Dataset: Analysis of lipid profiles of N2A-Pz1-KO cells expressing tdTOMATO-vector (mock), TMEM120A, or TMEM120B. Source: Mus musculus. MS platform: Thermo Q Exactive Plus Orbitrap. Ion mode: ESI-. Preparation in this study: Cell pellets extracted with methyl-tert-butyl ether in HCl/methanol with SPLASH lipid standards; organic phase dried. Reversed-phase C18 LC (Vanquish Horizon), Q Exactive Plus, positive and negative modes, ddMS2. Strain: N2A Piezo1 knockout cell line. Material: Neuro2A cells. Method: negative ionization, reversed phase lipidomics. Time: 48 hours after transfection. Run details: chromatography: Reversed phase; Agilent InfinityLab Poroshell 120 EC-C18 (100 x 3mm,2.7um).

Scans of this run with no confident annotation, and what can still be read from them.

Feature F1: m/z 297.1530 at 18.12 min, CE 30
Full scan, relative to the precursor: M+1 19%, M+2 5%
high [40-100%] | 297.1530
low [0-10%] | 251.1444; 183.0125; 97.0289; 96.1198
Likely formula C16H26O3S ([M-H]-, ion C16H25O3S-). Class: Benzene and substituted derivatives. This scan alone may not settle the call. Estimated probability 0.92.
Chance of each structure for C16H26O3S [M-H]-: 4-decan-2-ylbenzenesulfonic acid, CCCCCCCCC(C)c1ccc(S(=O)(=O)O)cc1 8%; 4-decan-3-ylbenzenesulfonic acid, CCCCCCCC(CC)c1ccc(S(=O)(=O)O)cc1 5%; not listed 87%

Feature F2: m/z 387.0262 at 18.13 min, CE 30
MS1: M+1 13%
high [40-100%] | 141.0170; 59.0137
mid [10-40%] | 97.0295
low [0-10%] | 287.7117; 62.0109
Reads as salt cluster ion (C10H15O10Na4-). Estimated probability 0.85.

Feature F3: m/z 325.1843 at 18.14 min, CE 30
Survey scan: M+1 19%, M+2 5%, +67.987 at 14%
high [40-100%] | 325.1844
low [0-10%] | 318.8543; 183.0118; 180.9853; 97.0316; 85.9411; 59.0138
Likely formula C18H30O3S ([M-H]-, ion C18H29O3S-). Class: Benzene and substituted derivatives. This scan alone may not settle the call. Estimated probability 0.91.
Chance of each structure for C18H30O3S [M-H]-: Dodecylbenzenesulfonic acid, CCCCCCCCCCCCc1ccc(S(=O)(=O)O)cc1 30%; 4-dodecan-3-ylbenzenesulfonic acid, CCCCCCCCCC(CC)c1ccc(S(=O)(=O)O)cc1 8%; 3-dodecylbenzenesulfonic acid, CCCCCCCCCCCCc1cccc(S(=O)(=O)O)c1 5%; 2-dodecylbenzenesulfonic acid, CCCCCCCCCCCCc1ccccc1S(=O)(=O)O 4%; 4-dodecan-4-ylbenzenesulfonic acid, CCCCCCCCC(CCC)c1ccc(S(=O)(=O)O)cc1 3%; not listed 50%

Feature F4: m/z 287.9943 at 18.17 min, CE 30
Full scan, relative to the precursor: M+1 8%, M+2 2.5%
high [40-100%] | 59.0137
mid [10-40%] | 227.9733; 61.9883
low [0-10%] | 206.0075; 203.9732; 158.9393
Tentative formulas, best first: C6H11NO8PS- 0.11. Mass differences fit C2H4O2 to 227.9733. Fragments with one fitting formula: 59.0137 C2H3O2-.

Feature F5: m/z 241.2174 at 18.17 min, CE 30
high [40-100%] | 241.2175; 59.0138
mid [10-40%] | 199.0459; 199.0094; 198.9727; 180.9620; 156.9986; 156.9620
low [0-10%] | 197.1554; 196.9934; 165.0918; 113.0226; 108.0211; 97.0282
Likely formula C15H30O2 ([M-H]-, ion C15H29O2-). The spectrum may be mixed.

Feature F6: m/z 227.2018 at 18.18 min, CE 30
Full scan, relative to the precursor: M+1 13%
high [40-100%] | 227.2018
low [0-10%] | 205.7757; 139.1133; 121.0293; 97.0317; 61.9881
Tentative composition C14H27O2-.

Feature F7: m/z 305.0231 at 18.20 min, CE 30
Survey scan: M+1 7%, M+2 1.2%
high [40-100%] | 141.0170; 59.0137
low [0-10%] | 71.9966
Reads as salt cluster ion (C8H12O8Na3-). Estimated probability 0.96.

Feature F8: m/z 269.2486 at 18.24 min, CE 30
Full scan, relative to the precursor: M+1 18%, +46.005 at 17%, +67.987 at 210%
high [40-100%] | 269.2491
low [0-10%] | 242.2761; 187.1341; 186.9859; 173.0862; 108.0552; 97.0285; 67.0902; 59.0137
Tentative composition C17H33O2-.

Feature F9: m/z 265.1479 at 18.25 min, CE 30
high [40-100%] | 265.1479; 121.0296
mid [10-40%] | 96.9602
Ion formula C12H25O4S-; adduct and structure open. The spectrum may be mixed.

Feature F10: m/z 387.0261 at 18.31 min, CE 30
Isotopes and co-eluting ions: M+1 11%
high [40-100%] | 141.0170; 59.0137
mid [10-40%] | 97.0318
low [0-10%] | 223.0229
Reads as salt cluster ion (C10H15O10Na4-). Estimated probability 0.86.

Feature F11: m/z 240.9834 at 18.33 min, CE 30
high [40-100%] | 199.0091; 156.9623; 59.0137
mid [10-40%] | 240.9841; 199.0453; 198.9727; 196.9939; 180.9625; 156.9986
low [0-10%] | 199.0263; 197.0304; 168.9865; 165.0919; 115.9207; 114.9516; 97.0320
No confident match or formula. The spectrum may be mixed.

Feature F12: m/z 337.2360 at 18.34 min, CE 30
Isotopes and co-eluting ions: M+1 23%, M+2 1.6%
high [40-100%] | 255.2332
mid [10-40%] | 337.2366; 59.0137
Tentative composition C18H34NaO4-. Another ion of the same compound would help confirm this. Estimated probability 0.73.

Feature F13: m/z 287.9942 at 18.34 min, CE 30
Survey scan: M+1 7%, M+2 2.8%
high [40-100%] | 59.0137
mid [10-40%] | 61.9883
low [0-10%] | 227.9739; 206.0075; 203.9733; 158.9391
Tentative formulas, best first: C6H11NO8PS- 0.16. Fragments with one fitting formula: 59.0137 C2H3O2-.

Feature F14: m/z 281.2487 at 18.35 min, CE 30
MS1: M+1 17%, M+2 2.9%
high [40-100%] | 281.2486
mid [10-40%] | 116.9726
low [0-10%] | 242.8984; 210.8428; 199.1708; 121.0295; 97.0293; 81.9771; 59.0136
Fragment formulas: 199.1708 C12H23O2-, 97.0293 C5H5O2-, 59.0136 C2H3O2-. Tentative composition C18H33O2-.

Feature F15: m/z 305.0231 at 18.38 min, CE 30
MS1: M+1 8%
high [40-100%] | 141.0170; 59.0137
Reads as salt cluster ion (C8H12O8Na3-). Estimated probability 0.96.

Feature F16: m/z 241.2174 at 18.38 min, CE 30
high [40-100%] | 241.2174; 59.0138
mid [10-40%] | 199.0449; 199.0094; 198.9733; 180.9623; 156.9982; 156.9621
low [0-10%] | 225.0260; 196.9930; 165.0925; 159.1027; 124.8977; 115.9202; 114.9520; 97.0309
Likely formula C15H30O2 ([M-H]-, ion C15H29O2-). The spectrum may be mixed.

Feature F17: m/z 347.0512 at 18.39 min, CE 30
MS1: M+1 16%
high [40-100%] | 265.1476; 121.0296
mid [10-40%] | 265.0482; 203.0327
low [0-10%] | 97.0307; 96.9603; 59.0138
Fragments with one fitting formula: 97.0307 C5H5O2-, 59.0138 C2H3O2-.

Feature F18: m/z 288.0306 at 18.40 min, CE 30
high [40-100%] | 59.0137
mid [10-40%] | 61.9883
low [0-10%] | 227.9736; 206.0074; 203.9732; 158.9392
Tentative formulas, best first: C7H15NO7PS- 0.13. Fragments with one fitting formula: 59.0137 C2H3O2-. The spectrum may be mixed.

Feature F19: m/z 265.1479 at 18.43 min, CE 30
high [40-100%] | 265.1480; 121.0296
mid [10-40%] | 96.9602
Ion formula C12H25O4S-; adduct and structure open. The spectrum may be mixed.
